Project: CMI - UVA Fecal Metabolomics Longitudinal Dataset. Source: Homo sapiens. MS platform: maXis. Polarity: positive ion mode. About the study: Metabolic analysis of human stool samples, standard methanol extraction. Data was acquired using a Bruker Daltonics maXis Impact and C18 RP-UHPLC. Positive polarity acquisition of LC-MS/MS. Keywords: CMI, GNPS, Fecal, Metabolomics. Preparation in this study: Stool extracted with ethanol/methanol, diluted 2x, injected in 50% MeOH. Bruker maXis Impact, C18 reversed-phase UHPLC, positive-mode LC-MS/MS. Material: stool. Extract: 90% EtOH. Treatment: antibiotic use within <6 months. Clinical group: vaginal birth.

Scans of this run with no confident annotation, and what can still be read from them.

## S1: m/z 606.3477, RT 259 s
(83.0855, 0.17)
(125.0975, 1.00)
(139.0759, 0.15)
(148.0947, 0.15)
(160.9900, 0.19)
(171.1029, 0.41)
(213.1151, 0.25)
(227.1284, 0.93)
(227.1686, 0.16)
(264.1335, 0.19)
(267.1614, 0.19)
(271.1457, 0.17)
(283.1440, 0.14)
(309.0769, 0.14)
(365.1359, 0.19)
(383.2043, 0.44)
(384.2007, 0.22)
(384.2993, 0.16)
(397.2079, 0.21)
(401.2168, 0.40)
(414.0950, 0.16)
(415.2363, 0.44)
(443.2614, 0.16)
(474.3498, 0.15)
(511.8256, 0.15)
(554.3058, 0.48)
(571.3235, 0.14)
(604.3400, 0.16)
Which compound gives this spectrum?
Ion formula C29H52NO12+; adduct and structure open. Class: Glycerolipids. A better scan would help confirm this. (p = 0.92).
Peak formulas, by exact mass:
415.2363: C21H35O8+
401.2168: C20H33O8+
397.2079: C17H33O10+
309.0769: C18H13O5+
283.1440: C14H21NO5+•
267.1614: C15H23O4+
227.1686: C16H21N+•
227.1284: C12H19O4+
213.1151: C14H15NO+•
171.1029: C9H15O3+
139.0759: C8H11O2+
125.0975: C8H13O+
83.0855: C6H11+

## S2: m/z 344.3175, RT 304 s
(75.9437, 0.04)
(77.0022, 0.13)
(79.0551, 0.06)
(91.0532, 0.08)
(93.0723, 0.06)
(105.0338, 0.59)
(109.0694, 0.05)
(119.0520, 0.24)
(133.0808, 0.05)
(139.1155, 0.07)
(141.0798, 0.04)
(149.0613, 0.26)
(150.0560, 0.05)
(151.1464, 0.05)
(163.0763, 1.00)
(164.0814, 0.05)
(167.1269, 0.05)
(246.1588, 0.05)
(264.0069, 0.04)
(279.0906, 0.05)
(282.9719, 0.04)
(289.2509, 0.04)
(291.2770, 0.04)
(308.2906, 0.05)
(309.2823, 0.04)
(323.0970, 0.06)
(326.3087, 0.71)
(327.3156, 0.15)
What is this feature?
Likely formula C20H41NO3 ([M+H]+, ion C20H42NO3+).

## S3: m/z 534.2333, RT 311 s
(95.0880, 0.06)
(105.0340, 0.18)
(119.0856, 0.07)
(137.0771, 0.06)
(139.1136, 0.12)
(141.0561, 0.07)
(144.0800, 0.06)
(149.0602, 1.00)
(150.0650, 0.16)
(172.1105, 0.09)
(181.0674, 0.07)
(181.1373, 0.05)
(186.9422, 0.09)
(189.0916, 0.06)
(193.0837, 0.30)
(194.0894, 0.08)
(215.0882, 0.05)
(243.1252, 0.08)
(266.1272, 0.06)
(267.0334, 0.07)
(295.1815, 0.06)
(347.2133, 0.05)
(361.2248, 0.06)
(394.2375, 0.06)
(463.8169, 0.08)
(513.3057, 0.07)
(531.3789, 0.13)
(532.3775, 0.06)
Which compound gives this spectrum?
Likely formula C27H32O10 ([M+NH4]+, ion C27H36NO10+). Class: Benzene and substituted derivatives. A better scan would help confirm this. (p = 0.86).
Peak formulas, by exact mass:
394.2375: C25H32NO3+
243.1252: C12H19O5+
189.0916: C12H13O2+
149.0602: C9H9O2+
141.0561: C7H9O3+
119.0856: C9H11+
105.0340: C7H5O+
Candidates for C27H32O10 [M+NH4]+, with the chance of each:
O=C(CCCC(=O)OCCOCCOC(=O)c1ccccc1)OCCOCCOC(=O)c1ccccc1 (in silico) 13%
CC(CC(=O)OCCOCCOC(=O)c1ccccc1)C(=O)OCCOCCOC(=O)c1ccccc1 (in silico) 3%
none of these 84%

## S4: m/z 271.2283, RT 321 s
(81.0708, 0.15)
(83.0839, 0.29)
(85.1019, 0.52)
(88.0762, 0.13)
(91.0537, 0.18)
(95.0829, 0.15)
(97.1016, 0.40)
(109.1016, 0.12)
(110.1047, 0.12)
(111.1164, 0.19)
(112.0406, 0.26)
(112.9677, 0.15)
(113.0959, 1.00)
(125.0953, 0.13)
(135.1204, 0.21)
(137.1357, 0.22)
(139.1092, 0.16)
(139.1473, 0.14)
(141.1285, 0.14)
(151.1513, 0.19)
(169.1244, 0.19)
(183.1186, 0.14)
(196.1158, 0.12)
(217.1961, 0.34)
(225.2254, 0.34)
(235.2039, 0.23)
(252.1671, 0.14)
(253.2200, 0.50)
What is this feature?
Ion formula C16H31O3+; adduct and structure open.

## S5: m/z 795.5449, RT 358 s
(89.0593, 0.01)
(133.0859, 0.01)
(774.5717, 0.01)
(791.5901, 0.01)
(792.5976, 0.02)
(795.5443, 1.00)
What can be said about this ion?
Tentative composition C39H80NaO14+. This ion alone may not settle the call.

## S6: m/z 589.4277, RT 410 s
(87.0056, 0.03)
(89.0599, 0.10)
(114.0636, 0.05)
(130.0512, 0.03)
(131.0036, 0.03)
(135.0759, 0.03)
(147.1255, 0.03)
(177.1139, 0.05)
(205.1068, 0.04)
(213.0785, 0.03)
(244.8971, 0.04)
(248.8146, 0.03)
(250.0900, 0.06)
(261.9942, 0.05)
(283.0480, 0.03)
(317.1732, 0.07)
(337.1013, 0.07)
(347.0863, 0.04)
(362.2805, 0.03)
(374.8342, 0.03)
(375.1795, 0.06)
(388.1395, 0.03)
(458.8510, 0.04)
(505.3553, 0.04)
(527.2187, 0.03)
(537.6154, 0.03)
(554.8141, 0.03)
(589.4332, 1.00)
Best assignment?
Small ions: 147.1255 C5H15N4O+, 130.0512 C5H8NO3+, 89.0599 C4H9O2+.

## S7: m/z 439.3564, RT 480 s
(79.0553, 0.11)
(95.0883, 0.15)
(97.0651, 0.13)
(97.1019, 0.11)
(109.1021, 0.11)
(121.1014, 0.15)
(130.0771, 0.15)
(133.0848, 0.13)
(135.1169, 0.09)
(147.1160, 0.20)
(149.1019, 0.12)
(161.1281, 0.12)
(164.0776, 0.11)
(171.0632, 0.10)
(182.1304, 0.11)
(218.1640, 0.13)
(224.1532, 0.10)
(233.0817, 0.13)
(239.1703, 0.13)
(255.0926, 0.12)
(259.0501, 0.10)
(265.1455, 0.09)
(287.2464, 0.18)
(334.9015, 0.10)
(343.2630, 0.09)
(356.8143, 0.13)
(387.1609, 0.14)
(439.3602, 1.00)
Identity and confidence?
Ion formula C30H47O2+; adduct and structure open. A better scan would help confirm this.

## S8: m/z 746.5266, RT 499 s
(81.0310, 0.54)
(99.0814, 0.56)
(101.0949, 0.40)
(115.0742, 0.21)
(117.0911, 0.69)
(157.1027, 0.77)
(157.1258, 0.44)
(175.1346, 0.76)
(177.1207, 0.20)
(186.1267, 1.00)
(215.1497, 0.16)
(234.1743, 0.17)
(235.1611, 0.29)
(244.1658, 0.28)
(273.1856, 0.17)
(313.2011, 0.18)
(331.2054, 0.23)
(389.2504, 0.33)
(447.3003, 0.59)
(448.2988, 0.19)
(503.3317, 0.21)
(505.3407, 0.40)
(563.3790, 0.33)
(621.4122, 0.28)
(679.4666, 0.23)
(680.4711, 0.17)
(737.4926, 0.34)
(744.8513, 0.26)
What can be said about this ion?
Small ions: 157.1027 C12H13+, 99.0814 C6H11O+.

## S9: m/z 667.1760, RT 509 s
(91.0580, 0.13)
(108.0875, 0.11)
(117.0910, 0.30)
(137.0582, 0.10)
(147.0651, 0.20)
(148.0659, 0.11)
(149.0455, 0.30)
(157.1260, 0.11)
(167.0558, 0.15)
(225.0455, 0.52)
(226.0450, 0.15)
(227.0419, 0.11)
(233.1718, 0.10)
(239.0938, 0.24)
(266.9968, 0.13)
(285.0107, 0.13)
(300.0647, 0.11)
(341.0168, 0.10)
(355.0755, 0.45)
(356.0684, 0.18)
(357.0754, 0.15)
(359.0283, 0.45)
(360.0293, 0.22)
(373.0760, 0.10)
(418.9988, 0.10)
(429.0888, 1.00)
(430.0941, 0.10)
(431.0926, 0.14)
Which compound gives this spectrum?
Reads as siloxane background ion. (p = 0.95)

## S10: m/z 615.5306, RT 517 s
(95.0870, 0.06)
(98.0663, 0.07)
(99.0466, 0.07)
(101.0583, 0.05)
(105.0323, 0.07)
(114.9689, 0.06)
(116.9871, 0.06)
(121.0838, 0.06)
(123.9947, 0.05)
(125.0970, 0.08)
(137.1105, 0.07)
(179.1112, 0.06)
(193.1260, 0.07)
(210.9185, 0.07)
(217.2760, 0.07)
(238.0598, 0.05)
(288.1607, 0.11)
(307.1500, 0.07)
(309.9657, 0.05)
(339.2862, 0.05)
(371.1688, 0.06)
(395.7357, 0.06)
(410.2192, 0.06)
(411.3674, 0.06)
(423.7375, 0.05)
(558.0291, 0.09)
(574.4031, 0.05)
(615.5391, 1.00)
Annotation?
Tentative composition C38H72NaO4+. This ion alone may not settle the call.

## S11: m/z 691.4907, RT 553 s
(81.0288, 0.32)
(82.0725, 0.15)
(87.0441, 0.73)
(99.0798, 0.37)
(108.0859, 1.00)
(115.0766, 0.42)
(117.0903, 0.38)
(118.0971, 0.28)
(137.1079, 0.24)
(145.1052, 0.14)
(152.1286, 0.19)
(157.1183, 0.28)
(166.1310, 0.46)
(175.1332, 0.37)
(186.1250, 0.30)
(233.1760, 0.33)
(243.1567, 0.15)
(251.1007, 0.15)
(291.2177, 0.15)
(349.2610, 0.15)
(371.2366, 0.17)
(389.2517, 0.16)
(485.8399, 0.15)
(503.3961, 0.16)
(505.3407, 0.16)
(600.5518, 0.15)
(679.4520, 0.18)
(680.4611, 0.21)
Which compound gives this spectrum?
Small ions: 137.1079 C8H13N2+, 118.0971 C4H12N3O+, 115.0766 C6H11O2+, 87.0441 C4H7O2+.

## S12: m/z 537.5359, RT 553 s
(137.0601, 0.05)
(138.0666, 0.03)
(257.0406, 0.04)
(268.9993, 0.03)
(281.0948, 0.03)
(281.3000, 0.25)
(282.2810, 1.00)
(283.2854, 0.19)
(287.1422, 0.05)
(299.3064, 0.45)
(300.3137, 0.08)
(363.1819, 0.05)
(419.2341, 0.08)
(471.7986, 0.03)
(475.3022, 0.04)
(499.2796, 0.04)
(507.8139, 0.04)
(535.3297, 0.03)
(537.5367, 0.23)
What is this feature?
Tentatively N-[2-(hexadecanoylamino)ethyl]hexadecanamide, CCCCCCCCCCCCCCCC(=O)NCCNC(=O)CCCCCCCCCCCCCCC or a related isomer (C34H68N2O2, [M+H]+). Class: Fatty Acyls. (p = 0.64).
Peak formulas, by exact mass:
537.5367: precursor
299.3064: C18H39N2O+
282.2810: C18H36NO+
137.0601: C8H9O2+
Candidates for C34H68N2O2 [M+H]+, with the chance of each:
N-[2-(hexadecanoylamino)ethyl]hexadecanamide, CCCCCCCCCCCCCCCC(=O)NCCNC(=O)CCCCCCCCCCCCCCC 64%
none of these 36%

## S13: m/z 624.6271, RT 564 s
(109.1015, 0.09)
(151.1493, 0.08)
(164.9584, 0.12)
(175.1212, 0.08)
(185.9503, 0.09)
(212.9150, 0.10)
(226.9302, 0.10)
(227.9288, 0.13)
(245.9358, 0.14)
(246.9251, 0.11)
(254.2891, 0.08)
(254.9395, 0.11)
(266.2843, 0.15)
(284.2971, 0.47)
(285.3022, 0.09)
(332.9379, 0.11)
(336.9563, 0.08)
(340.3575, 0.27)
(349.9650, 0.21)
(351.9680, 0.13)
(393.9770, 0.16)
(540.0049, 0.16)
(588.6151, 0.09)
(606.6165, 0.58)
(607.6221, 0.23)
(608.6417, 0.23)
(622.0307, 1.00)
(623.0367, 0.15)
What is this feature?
Mass differences fit H2O to 606.6165. Small ions: 151.1493 C11H19+, 109.1015 C8H13+.

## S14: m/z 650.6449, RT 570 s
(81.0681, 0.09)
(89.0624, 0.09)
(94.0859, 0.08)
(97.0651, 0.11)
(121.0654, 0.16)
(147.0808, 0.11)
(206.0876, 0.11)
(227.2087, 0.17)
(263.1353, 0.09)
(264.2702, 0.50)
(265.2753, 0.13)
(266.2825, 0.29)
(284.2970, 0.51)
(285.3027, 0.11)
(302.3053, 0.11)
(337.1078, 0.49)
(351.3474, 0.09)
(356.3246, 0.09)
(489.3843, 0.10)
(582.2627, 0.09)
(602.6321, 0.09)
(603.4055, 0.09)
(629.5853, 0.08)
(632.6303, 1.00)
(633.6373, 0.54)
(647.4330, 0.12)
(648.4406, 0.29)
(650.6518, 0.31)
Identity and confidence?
Ion formula C42H84NO3+; adduct and structure open. A better scan would help confirm this.

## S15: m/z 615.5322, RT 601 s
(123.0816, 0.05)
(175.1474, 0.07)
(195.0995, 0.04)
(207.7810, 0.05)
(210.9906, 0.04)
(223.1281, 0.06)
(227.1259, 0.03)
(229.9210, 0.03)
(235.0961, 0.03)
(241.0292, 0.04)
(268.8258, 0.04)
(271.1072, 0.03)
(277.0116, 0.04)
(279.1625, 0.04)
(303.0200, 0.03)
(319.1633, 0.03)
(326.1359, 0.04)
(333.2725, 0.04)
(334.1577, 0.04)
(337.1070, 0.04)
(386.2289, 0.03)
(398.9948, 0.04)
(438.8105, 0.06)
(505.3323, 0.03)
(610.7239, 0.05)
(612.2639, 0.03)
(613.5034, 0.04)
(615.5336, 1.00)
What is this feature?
Tentative composition C38H72NaO4+. This ion alone may not settle the call.
